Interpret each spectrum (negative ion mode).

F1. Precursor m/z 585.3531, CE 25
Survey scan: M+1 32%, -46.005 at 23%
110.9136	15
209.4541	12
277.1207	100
Ion formula probably C30H53N2O7S-. Another ion of the same compound would help confirm this. Confidence 0.71. RT 175 s.

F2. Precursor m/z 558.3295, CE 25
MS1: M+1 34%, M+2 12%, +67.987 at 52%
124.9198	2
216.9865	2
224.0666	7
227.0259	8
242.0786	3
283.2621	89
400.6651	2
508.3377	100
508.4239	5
Ion formula C26H54ClNO7P-; adduct and structure open. RT 179 s.

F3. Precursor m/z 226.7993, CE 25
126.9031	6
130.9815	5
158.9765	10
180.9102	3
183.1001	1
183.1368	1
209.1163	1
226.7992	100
Reads as inorganic or metal-containing ion. Confidence 0.80. RT 179 s.

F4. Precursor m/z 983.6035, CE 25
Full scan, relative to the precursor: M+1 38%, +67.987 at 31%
196.0360	8
214.0463	2
283.2622	85	C18H35O2-
480.3063	100
983.6028	7	precursor
Ion formula probably C46H94N2NaO14P2-. Another ion of the same compound would help confirm this. Confidence 0.89. RT 185 s.

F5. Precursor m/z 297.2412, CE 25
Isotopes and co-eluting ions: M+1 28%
111.9510	1
160.9729	1
227.0561	2
227.0797	1
251.2361	5	C17H31O- loss of CH2O2
253.2510	1	C17H33O- loss of CO2
279.2287	1
297.2412	100	precursor
Ion formula C18H33O3-; adduct and structure open. A better scan would help confirm this. Confidence 0.97. RT 188 s.

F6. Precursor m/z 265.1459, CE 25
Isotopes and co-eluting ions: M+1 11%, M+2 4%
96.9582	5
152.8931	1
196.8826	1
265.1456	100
Reads as inorganic or metal-containing ion. Confidence 0.80. RT 188 s.

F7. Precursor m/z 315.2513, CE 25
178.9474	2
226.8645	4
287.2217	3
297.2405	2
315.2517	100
Ion formula probably C18H35O4-. A better scan would help confirm this. RT 189 s.

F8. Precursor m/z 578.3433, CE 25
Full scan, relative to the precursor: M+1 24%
79.9555	4
96.9583	66
115.0382	100	C5H7O3-
140.0092	3
194.0199	4
196.0362	4	C5H11NO5P-
211.9847	3
283.2621	46	C18H35O2-
283.9806	11
284.1281	3
293.9262	25
328.9666	3
428.4792	3
480.3031	19
534.2448	13
550.2394	6
Ion formula probably C28H53NO9P-. Confidence 0.79. RT 189 s.

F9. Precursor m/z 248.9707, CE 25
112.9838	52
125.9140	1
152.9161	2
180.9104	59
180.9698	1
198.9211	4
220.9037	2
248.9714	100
Reads as inorganic or metal-containing ion. A better scan would help confirm this. Confidence 0.78. The spectrum may be mixed. RT 189 s.

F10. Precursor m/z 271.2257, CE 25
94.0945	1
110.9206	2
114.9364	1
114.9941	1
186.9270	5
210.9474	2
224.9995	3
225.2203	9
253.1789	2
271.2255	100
Ion formula C16H31O3-; adduct and structure open. A better scan would help confirm this. RT 191 s.

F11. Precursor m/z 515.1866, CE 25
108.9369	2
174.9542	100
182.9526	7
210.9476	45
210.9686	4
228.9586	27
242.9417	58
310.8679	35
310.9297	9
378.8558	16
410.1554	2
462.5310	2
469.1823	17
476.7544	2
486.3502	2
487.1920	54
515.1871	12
Probably not a sample metabolite as such: copper adduct ion, CuC17H39N3O9Na-. Confidence 0.60. The spectrum may be mixed. RT 198 s.

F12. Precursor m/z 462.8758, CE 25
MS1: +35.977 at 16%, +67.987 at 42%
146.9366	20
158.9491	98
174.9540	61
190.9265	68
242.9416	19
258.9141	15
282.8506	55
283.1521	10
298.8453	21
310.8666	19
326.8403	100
Reads as inorganic or metal-containing ion. Confidence 0.80. RT 198 s.

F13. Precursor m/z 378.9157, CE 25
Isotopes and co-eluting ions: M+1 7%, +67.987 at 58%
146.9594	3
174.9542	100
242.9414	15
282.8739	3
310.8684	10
Reads as inorganic or metal-containing ion. Confidence 0.80. RT 198 s.

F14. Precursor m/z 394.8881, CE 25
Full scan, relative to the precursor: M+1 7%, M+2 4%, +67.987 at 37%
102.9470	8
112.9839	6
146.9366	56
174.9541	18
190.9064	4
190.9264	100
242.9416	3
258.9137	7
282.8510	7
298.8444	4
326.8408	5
Reads as inorganic or metal-containing ion. Confidence 0.80. RT 198 s.

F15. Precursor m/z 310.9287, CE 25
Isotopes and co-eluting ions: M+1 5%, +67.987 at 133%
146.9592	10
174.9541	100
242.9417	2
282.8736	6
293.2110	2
Reads as inorganic or metal-containing ion. Confidence 0.80. RT 198 s.

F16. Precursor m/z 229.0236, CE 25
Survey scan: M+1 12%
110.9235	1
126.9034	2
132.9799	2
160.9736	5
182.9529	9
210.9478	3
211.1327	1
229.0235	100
Reads as inorganic or metal-containing ion. Confidence 0.80. RT 199 s.

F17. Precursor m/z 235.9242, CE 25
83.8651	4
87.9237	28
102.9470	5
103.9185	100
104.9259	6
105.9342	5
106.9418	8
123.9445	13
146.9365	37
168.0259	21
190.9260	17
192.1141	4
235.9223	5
Reads as inorganic or metal-containing ion. Confidence 0.80. RT 199 s.

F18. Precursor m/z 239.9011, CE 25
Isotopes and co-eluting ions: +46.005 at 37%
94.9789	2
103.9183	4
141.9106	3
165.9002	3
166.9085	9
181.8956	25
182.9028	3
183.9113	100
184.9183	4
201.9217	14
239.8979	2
Reads as inorganic or metal-containing ion. Confidence 0.80. RT 201 s.

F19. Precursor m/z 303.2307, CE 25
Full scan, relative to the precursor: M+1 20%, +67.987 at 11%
205.1942	2	C15H25- loss of C5H6O2
231.2094	1	C17H27- loss of C3H4O2
259.2412	10	C19H31- loss of CO2
285.2205	1	C20H29O- loss of H2O
303.2306	100	precursor
Likely formula C20H32O2 ([M-H]-, ion C20H31O2-). Likely class: Fatty Acyls. Confidence 0.97. RT 201 s.

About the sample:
Mass spectrometer: Thermo Q Exactive Plus Orbitrap
Preparation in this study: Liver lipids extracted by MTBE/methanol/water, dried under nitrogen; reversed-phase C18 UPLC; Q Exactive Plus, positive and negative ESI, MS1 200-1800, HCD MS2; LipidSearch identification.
Run type: pooled QC
Method: negative mode, reversed phase C18
This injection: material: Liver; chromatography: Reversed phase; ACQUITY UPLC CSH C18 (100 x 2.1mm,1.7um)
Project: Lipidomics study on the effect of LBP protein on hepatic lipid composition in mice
